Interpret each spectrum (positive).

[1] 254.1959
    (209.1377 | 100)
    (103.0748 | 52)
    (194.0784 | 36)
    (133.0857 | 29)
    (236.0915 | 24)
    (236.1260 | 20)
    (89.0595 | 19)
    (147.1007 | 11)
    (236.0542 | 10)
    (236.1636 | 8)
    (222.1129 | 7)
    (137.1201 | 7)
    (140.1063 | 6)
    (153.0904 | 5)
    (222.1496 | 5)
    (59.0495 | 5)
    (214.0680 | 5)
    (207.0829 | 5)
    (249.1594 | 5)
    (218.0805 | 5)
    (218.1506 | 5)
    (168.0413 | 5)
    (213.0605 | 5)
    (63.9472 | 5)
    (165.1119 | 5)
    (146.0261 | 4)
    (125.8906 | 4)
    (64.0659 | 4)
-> Ion C11H28NO5+, likely [M+NH4]+ of C11H24O5; structure open. Retention 2.6 min.
Peak assignments: 209.1377 C9H21O5+ loss of C2H7N; 165.1119 C7H17O4+ loss of C4H11NO; 133.0857 C6H13O3+; 103.0748 C5H11O2+; 89.0595 C4H9O2+; 59.0495 C3H7O+
Ranked candidates for C11H24O5 [M+NH4]+: 1-[2-[2-(2-ethoxyethoxy)ethoxy]ethoxy]-2-methoxyethane, CCOCCOCCOCCOCCOC 15%; none of these 85%

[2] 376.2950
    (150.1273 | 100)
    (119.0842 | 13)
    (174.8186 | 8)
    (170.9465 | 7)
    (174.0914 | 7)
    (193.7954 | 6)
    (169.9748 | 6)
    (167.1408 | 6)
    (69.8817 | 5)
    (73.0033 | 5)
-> Best ion formula, uncertain: C22H38N3O2+. Retention 2.6 min.
Peak assignments: 174.0914 C11H12NO+; 150.1273 C10H16N+; 119.0842 C9H11+

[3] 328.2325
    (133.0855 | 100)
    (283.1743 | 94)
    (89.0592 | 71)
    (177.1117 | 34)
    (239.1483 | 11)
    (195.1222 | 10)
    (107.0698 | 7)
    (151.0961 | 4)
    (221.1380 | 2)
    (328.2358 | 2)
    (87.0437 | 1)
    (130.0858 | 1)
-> [M+NH4]+ of C14H30O7; best candidate, uncertain: CCOCCOCCOCCOCCOCCOCCO. Retention 2.6 min.
Peak assignments: 328.2358 C14H34NO7+ precursor; 283.1743 C12H27O7+ loss of C2H7N; 239.1483 C10H23O6+ loss of C4H11NO; 195.1222 C8H19O5+; 177.1117 C8H17O4+; 151.0961 C6H15O4+; 133.0855 C6H13O3+; 107.0698 C4H11O3+; 89.0592 C4H9O2+
Ranked candidates for C14H30O7 [M+NH4]+: CCOCCOCCOCCOCCOCCOCCO 63%; none of these 37%

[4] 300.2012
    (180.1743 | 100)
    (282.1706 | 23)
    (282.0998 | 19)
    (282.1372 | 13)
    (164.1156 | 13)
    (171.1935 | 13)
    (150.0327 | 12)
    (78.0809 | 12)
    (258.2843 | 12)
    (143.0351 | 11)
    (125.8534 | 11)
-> Ion formula C12H30NO7+; adduct and structure open. A better scan would help confirm this. Retention 2.7 min.

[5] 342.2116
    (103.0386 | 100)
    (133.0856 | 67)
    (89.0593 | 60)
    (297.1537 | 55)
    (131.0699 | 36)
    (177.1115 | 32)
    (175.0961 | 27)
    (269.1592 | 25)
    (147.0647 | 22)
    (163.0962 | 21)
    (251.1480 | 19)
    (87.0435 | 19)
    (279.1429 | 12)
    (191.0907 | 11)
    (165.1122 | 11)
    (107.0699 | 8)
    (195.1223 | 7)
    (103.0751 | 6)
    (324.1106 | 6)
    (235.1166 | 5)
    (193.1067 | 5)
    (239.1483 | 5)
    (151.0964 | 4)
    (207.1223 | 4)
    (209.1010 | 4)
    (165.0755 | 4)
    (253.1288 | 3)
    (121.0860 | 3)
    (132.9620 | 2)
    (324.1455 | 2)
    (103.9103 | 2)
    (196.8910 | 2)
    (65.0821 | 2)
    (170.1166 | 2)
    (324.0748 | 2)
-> [M+NH4]+ of C14H28O8; a weak lead is CCOC(=O)COCCOCCOCCOCCOCCO or something close to it. Retention 2.7 min.
Peak assignments: 297.1537 C12H25O8+ loss of C2H7N; 279.1429 C12H23O7+ loss of C2H9NO; 269.1592 C11H25O7+ loss of C3H7NO; 251.1480 C11H23O6+ loss of C3H9NO2; 239.1483 C10H23O6+; 207.1223 C9H19O5+; 195.1223 C8H19O5+; 193.1067 C8H17O5+; 177.1115 C8H17O4+; 175.0961 C8H15O4+; 165.1122 C7H17O4+; 163.0962 C7H15O4+; 151.0964 C6H15O4+; 147.0647 C6H11O4+; 133.0856 C6H13O3+; 131.0699 C6H11O3+; 107.0699 C4H11O3+; 103.0751 C5H11O2+; 103.0386 C4H7O3+; 89.0593 C4H9O2+; 87.0435 C4H7O2+
Ranked candidates for C14H28O8 [M+NH4]+: CCOC(=O)COCCOCCOCCOCCOCCO 42%; none of these 58%

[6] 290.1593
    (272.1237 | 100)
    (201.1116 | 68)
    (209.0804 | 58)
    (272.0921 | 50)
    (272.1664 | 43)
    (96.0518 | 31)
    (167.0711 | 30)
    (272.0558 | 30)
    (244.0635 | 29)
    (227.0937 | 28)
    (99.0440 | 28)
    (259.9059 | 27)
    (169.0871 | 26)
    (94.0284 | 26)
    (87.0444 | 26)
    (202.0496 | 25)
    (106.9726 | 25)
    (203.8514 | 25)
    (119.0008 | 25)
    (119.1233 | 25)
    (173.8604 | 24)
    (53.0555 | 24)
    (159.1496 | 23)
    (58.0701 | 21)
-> By mass alone: 99.0440 C5H7O2+, 87.0444 C4H7O2+. Retention 2.8 min.

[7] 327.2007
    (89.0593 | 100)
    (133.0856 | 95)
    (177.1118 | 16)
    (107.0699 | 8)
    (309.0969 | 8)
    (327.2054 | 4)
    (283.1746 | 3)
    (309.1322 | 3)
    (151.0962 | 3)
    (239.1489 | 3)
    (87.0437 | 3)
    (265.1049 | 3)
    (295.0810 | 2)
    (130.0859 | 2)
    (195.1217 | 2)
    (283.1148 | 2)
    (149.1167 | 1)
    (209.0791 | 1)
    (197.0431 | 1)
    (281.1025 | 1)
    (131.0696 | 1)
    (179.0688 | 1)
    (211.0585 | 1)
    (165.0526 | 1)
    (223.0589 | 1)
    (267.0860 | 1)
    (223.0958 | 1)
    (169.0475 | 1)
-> [M+H]+ of C14H30O8; probably heptaethylene glycol, OCCOCCOCCOCCOCCOCCOCCO or a near isomer. Retention 2.9 min.
Peak assignments: 177.1118 C8H17O4+; 133.0856 C6H13O3+; 107.0699 C4H11O3+; 89.0593 C4H9O2+
Ranked candidates for C14H30O8 [M+H]+: heptaethylene glycol, OCCOCCOCCOCCOCCOCCOCCO 42%; none of these 58%

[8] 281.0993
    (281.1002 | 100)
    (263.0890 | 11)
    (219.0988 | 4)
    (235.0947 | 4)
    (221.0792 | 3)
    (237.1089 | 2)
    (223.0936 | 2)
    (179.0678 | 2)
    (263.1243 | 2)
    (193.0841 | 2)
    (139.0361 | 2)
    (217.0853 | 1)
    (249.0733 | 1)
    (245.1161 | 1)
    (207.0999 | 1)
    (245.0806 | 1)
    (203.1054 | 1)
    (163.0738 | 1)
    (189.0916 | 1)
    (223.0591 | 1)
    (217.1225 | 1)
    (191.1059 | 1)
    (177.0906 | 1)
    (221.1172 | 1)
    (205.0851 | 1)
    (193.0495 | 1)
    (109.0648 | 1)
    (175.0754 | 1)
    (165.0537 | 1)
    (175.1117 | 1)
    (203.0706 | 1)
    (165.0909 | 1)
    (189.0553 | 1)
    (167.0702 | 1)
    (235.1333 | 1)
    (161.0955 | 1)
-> Ion C12H18NaO6+, likely [M+Na]+ of C12H18O6; structure open. Retention 3.0 min.
Peak assignments: 281.1002 C12H18NaO6+ precursor; 263.0890 C12H16NaO5+ loss of H2O; 249.0733 C11H14NaO5+ loss of CH4O; 237.1089 C11H18NaO4+ loss of CO2; 223.0936 C10H16NaO4+ loss of C2H2O2; 221.0792 C12H13O4+ loss of H5NaO2; 219.0988 C11H16NaO3+ loss of CH2O3; 205.0851 C12H13O3+ loss of H5NaO3; 203.0706 C12H11O3+ loss of H7NaO3; 193.0495 C10H9O4+ loss of C2H9NaO2; 179.0678 C8H12NaO3+; 177.0906 C11H13O2+; 175.0754 C11H11O2+; 167.0702 C9H11O3+; 165.0909 C10H13O2+; 165.0537 C9H9O3+; 161.0955 C11H13O+; 139.0361 C5H8NaO3+; 109.0648 C7H9O+

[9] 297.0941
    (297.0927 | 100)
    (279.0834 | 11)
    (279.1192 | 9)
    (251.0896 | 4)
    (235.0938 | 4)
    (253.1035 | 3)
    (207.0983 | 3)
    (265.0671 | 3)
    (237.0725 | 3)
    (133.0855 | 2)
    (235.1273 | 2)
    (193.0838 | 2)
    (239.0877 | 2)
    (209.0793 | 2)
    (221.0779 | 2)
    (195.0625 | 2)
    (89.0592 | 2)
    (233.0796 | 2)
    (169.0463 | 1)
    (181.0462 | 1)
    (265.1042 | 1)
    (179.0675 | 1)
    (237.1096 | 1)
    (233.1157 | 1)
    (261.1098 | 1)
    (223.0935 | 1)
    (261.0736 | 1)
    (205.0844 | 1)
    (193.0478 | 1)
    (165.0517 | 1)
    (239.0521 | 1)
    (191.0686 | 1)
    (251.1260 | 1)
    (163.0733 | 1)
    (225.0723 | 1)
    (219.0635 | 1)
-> Ion C12H18NaO7+, likely [M+Na]+ of C12H18O7; structure open. Retention 3.0 min.
Peak assignments: 297.0927 C12H18NaO7+ precursor; 279.0834 C12H16NaO6+ loss of H2O; 265.0671 C11H14NaO6+ loss of CH4O; 253.1035 C11H18NaO5+ loss of CO2; 239.0877 C10H16NaO5+ loss of C2H2O2; 239.0521 C9H12NaO6+ loss of C3H6O; 237.0725 C10H14NaO5+ loss of C2H4O2; 235.0938 C11H16NaO4+ loss of CH2O3; 225.0723 C9H14NaO5+ loss of C3H4O2; 223.0935 C10H16NaO4+ loss of C2H2O3; 221.0779 C10H14NaO4+ loss of C2H4O3; 219.0635 C12H11O4+ loss of H7NaO3; 209.0793 C11H13O4+ loss of CH5NaO3; 207.0983 C10H16NaO3+ loss of C2H2O4; 205.0844 C12H13O3+ loss of H5NaO4; 195.0625 C8H12NaO4+; 193.0838 C9H14NaO3+; 181.0462 C7H10NaO4+; 179.0675 C8H12NaO3+; 169.0463 C6H10NaO4+; 165.0517 C7H10NaO3+; 163.0733 C8H12NaO2+; 133.0855 C6H13O3+; 89.0592 C4H9O2+

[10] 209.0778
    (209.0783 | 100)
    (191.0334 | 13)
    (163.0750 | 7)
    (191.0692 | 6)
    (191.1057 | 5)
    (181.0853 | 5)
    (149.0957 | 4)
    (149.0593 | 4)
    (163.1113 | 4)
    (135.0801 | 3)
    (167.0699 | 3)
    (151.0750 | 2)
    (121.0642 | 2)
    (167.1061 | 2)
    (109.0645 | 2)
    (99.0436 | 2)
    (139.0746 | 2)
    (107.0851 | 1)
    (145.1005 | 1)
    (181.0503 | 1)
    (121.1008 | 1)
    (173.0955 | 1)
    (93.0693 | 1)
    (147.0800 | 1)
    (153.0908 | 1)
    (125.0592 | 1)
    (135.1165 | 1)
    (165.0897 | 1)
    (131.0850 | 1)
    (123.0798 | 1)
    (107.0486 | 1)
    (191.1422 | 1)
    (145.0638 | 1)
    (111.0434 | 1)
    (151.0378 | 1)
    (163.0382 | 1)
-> By mass alone: 167.0699 C9H11O3+, 153.0908 C9H13O2+, 125.0592 C7H9O2+, 123.0798 C8H11O+, 111.0434 C6H7O2+, 109.0645 C7H9O+, 107.0851 C8H11+, 99.0436 C5H7O2+, 93.0693 C7H9+. Retention 3.1 min.

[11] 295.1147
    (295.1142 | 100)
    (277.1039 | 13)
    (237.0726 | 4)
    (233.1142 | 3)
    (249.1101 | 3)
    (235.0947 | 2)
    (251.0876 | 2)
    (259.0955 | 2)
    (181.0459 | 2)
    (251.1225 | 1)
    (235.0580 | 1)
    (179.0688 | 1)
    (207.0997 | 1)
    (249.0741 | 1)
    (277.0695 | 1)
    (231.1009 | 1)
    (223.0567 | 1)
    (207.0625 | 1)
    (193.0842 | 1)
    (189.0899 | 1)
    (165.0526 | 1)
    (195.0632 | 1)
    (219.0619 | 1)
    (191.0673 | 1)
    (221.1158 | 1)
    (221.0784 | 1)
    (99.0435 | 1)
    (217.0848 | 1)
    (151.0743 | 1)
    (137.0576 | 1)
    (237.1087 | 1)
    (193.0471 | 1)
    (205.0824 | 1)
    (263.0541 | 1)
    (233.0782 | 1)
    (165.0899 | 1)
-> Ion C13H20NaO6+, likely [M+Na]+ of C13H20O6; structure open. Retention 3.1 min.
Peak assignments: 295.1142 C13H20NaO6+ precursor; 277.1039 C13H18NaO5+ loss of H2O; 251.0876 C11H16NaO5+ loss of C2H4O; 237.1087 C11H18NaO4+ loss of C2H2O2; 237.0726 C10H14NaO5+ loss of C3H6O; 235.0580 C10H12NaO5+ loss of C3H8O; 233.1142 C12H18NaO3+ loss of CH2O3; 233.0782 C11H14NaO4+ loss of C2H6O2; 223.0567 C9H12NaO5+ loss of C4H8O; 221.1158 C13H17O3+ loss of H3NaO3; 221.0784 C10H14NaO4+ loss of C3H6O2; 219.0619 C10H12NaO4+ loss of C3H8O2; 217.0848 C13H13O3+ loss of H7NaO3; 207.0625 C9H12NaO4+ loss of C4H8O2; 205.0824 C10H14NaO3+ loss of C3H6O3; 195.0632 C8H12NaO4+; 193.0471 C8H10NaO4+; 191.0673 C9H12NaO3+; 189.0899 C12H13O2+; 181.0459 C7H10NaO4+; 179.0688 C10H11O3+; 165.0899 C10H13O2+; 165.0526 C7H10NaO3+; 151.0743 C9H11O2+; 137.0576 C6H10NaO2+; 99.0435 C5H7O2+

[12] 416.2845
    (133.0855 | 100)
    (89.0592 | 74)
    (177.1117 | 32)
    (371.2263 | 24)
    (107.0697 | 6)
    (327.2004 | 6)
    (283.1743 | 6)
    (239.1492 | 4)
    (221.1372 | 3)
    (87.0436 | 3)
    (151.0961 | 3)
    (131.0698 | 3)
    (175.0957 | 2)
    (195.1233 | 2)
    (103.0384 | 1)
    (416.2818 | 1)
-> Ion C18H42NO9+, likely [M+NH4]+ of C18H38O9; structure open. Class: Organooxygen compounds. Retention 3.1 min.
Peak assignments: 416.2818 C18H42NO9+ precursor; 371.2263 C16H35O9+ loss of C2H7N; 327.2004 C14H31O8+ loss of C4H11NO; 283.1743 C12H27O7+; 177.1117 C8H17O4+; 133.0855 C6H13O3+; 107.0697 C4H11O3+; 89.0592 C4H9O2+
Ranked candidates for C18H38O9 [M+NH4]+: 3,6,9,12,15,18,21,24-octaoxahexacosan-1-ol, CCOCCOCCOCCOCCOCCOCCOCCOCCO 41%; none of these 59%

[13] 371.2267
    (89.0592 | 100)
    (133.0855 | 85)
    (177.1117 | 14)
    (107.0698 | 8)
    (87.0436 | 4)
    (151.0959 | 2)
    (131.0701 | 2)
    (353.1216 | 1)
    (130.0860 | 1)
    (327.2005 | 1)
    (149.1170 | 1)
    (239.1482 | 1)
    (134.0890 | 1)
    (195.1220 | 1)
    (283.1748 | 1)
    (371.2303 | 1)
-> [M+H]+ of C16H34O9; best candidate, uncertain: Octaethylene glycol, OCCOCCOCCOCCOCCOCCOCCOCCO. Retention 3.2 min.
Peak assignments: 371.2303 C16H35O9+ precursor; 177.1117 C8H17O4+; 133.0855 C6H13O3+; 107.0698 C4H11O3+; 89.0592 C4H9O2+
Ranked candidates for C16H34O9 [M+H]+: Octaethylene glycol, OCCOCCOCCOCCOCCOCCOCCOCCO 57%; none of these 43%

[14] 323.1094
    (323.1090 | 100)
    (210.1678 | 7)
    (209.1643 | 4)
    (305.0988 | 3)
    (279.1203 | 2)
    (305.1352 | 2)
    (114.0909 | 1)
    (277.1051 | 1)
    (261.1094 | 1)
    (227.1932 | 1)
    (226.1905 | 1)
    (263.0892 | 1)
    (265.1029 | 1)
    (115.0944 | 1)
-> Ion C14H20NaO7+, likely [M+Na]+ of C14H20O7; structure open. Retention 3.3 min.

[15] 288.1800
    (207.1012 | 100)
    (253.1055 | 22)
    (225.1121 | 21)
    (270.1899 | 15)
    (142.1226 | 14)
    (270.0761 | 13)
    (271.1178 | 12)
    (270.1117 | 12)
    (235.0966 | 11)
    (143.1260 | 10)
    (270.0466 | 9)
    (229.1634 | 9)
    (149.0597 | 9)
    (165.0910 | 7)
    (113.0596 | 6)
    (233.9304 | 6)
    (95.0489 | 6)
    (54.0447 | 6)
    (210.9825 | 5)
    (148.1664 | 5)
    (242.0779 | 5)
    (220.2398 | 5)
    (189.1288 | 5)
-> Best ion formula, uncertain: C14H26NO5+. Retention 3.4 min.
Peak assignments: 225.1121 C12H17O4+ loss of C2H9NO; 207.1012 C12H15O3+ loss of C2H11NO2; 149.0597 C9H9O2+; 142.1226 C8H16NO+; 113.0596 C6H9O2+; 95.0489 C6H7O+

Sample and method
Source given for the study: environmental samples
Mass spectrometer: LTQ Orbitrap Elite
Study design: Coastal water and aerosol samples were collected near a sewage-polluted river mouth and at a reference site to test whether coastal water pollution transfers to air in sea spray aerosol. Non-targeted LC-MS/MS was used to find chemical links between polluted water and aerosol.
Material: sea spray aerosol on filter
Title: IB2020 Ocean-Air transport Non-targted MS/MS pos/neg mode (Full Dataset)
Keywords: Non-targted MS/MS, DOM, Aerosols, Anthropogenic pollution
